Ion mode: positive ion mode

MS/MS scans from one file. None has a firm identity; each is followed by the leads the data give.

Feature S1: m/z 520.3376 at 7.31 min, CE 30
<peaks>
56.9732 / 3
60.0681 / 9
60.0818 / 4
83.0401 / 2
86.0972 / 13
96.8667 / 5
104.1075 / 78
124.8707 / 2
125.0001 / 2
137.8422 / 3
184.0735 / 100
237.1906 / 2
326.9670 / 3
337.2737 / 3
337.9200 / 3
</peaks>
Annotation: By mass alone: 104.1075 C5H14NO+, 86.0972 C5H12N+.

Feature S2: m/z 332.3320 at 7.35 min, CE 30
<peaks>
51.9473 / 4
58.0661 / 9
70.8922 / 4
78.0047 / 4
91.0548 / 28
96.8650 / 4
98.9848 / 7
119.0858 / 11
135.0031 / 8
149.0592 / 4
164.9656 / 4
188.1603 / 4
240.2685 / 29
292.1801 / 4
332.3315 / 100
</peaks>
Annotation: Composition C23H42N+; not identified further.

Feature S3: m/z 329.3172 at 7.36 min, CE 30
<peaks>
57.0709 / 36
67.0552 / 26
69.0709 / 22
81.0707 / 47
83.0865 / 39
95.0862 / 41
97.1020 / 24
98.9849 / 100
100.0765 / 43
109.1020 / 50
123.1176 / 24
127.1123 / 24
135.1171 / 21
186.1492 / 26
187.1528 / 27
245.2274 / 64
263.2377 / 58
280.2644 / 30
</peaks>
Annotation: Ion formula probably C19H41N2O2+. The call may need more than this one scan. (p = 0.68).
Assigned peaks: 280.2644 C18H34NO+; 186.1492 C10H20NO2+; 135.1171 C10H15+; 127.1123 C8H15O+; 123.1176 C9H15+; 109.1020 C8H13+; 100.0765 C5H10NO+; 97.1020 C7H13+; 95.0862 C7H11+; 83.0865 C6H11+; 81.0707 C6H9+; 69.0709 C5H9+; 67.0552 C5H7+; 57.0709 C4H9+

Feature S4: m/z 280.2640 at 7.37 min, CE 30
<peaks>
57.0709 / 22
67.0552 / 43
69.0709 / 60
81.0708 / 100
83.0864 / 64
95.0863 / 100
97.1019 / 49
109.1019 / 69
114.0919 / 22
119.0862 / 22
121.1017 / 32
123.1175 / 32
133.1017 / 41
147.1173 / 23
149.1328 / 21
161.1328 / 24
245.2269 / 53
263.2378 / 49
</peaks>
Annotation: A weak lead: FA 18:2 amide, C18H33NO, [M+H]+. (p = 0.66).
Assigned peaks: 263.2378 C18H31O+; 245.2269 C18H29+; 149.1328 C11H17+; 147.1173 C11H15+; 133.1017 C10H13+; 123.1175 C9H15+; 121.1017 C9H13+; 119.0862 C9H11+; 114.0919 C6H12NO+; 109.1019 C8H13+; 97.1019 C7H13+; 95.0863 C7H11+; 83.0864 C6H11+; 81.0708 C6H9+; 69.0709 C5H9+; 67.0552 C5H7+; 57.0709 C4H9+

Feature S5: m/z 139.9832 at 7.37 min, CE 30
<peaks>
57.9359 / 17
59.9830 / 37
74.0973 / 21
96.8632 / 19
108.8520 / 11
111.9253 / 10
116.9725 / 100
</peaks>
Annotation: Likely inorganic or metal-containing ion. (p = 0.65)

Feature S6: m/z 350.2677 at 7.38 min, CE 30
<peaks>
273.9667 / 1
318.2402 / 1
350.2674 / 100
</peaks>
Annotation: Composition C19H37NNaO3+; not identified further. Another ion of the same compound would help confirm this.

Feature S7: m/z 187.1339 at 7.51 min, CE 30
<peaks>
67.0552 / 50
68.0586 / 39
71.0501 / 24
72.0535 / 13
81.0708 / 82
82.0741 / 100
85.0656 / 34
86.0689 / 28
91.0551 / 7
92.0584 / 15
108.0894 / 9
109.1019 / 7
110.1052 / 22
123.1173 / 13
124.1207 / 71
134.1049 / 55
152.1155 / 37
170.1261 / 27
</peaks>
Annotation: Ion formula probably C10H19O3+. Another ion of the same compound would help confirm this. Some main peaks are unassigned, so the spectrum may be mixed.

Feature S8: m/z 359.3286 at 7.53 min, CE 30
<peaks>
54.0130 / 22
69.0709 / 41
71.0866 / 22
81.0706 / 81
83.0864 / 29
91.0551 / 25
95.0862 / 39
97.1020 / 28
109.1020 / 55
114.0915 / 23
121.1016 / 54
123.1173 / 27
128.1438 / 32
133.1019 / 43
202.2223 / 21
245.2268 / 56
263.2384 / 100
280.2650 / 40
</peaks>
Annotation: Tentative formulas, best first: C20H43N2O3+ (score 0.21, explains 81%). By mass alone: 133.1019 C10H13+, 128.1438 C8H18N+, 123.1173 C9H15+, 121.1016 C9H13+, 109.1020 C8H13+, 97.1020 C7H13+, 95.0862 C7H11+, 91.0551 C7H7+, 83.0864 C6H11+, 81.0706 C6H9+, 69.0709 C5H9+.

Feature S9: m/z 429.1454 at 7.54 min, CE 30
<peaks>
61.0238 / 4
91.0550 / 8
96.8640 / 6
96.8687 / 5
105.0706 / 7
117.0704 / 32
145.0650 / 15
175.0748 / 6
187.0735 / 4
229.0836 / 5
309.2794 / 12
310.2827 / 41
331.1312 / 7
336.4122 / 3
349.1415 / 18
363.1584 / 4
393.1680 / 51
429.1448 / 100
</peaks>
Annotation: By mass alone: 117.0704 C9H9+, 105.0706 C8H9+, 91.0550 C7H7+.

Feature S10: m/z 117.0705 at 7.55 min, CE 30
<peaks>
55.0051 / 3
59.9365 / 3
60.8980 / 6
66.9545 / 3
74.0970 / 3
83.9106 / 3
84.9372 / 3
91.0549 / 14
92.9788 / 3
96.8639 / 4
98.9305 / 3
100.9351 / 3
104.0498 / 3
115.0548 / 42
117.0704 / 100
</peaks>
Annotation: Tentative formulas, best first: C9H9+ (score 0.56, explains 32%). By mass alone: 115.0548 C9H7+, 91.0549 C7H7+.

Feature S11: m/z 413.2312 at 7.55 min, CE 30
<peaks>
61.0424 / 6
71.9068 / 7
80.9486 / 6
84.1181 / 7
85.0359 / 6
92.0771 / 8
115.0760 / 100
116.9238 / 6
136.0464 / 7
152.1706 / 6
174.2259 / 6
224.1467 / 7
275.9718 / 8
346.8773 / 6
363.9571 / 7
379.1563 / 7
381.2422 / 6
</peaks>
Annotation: Ion formula probably C23H34NaO5+. (p = 0.59).
Assigned peaks: 115.0760 C6H11O2+

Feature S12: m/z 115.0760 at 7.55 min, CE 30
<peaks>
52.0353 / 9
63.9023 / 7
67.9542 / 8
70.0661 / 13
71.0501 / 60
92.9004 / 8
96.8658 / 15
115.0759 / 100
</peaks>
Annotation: By mass alone: 71.0501 C4H7O+, 70.0661 C4H8N+.

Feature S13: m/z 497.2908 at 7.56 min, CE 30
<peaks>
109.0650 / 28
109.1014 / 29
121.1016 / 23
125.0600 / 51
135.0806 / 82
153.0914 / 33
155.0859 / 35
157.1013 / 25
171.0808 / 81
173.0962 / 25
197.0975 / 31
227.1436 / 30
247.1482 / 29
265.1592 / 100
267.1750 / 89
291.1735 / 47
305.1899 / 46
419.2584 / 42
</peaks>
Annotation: Ion formula probably C30H41O6+. (p = 0.88).
Assigned peaks: 267.1750 C19H23O+; 265.1592 C19H21O+; 227.1436 C16H19O+; 197.0975 C14H13O+; 173.0962 C12H13O+; 171.0808 C12H11O+; 157.1013 C12H13+; 155.0859 C12H11+; 153.0914 C9H13O2+; 135.0806 C9H11O+; 125.0600 C7H9O2+; 121.1016 C9H13+; 109.1014 C8H13+; 109.0650 C7H9O+

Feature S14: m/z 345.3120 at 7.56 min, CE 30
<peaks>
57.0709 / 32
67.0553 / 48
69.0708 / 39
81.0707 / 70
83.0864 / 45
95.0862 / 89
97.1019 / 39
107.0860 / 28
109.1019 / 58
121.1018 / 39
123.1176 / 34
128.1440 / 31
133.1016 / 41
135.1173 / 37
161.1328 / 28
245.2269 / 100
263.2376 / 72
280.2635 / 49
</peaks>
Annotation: Ion formula probably C19H41N2O3+. Another ion of the same compound would help confirm this. (p = 0.77).
Assigned peaks: 263.2376 C18H31O+; 245.2269 C18H29+; 161.1328 C12H17+; 135.1173 C10H15+; 133.1016 C10H13+; 128.1440 C8H18N+; 123.1176 C9H15+; 121.1018 C9H13+; 109.1019 C8H13+; 107.0860 C8H11+; 97.1019 C7H13+; 95.0862 C7H11+; 83.0864 C6H11+; 81.0707 C6H9+; 69.0708 C5H9+; 67.0553 C5H7+; 57.0709 C4H9+

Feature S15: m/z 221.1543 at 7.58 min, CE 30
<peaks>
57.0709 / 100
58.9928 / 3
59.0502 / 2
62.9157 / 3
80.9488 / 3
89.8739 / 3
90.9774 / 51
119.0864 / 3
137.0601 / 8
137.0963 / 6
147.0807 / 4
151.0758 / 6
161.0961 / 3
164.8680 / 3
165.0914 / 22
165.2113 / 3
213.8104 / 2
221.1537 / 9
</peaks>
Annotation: Likely 2,6-Di-tert-butyl-1,4-benzoquinone, CC(C)(C)C1=CC(=O)C=C(C(C)(C)C)C1=O (C14H20O2, [M+H]+). Likely class: Prenol lipids. (p = 0.79).
Assigned peaks: 221.1537 C14H21O2+ (precursor); 165.0914 C10H13O2+; 151.0758 C9H11O2+; 137.0963 C9H13O+; 137.0601 C8H9O2+; 57.0709 C4H9+
Possible structures for C14H20O2 [M+H]+ (probability): 2,6-Di-tert-butyl-1,4-benzoquinone, CC(C)(C)C1=CC(=O)C=C(C(C)(C)C)C1=O (79%); CC(C)(C)C1=CC(=O)C(C(C)(C)C)=CC1=O (8%); other (13%)
